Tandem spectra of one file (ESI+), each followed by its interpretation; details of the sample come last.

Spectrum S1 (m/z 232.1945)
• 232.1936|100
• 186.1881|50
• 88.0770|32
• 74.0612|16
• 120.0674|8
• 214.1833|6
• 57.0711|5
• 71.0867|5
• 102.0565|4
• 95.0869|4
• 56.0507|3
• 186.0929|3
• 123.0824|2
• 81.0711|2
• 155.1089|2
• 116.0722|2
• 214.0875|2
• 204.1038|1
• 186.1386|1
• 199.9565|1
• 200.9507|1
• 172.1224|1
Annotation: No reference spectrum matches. No formula scored well. Precursor loses H2O to 214.1833, CH2O2 to 186.1881. Elutes at 6.2 min.

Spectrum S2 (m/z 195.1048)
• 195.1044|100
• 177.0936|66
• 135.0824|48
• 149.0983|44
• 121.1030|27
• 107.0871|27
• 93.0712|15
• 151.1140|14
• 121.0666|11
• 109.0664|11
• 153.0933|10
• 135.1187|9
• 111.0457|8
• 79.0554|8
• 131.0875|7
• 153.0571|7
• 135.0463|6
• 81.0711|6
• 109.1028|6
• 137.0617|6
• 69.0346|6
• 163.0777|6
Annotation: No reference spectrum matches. No formula scored well. Precursor loses H2O to 177.0936, C2H2O to 153.0933, CO2 to 151.1140, CH2O2 to 149.0983. Elutes at 6.2 min.

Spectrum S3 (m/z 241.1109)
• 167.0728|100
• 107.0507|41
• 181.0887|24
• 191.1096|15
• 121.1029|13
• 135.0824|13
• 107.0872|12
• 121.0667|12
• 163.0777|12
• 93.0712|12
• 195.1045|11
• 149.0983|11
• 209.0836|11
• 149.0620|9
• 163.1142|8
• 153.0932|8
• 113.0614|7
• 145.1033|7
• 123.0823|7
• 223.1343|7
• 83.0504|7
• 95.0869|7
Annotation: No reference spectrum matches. No formula scored well. Precursor loses CH4O to 209.0836, CH2O2 to 195.1045, C2H4O2 to 181.0887. Elutes at 6.2 min.

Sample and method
Source given for the study: environmental samples
Sample: material: marine dissolved organic matter, PPL extract; extract: PPL solid-phase extraction; method: laboratory 16
Project: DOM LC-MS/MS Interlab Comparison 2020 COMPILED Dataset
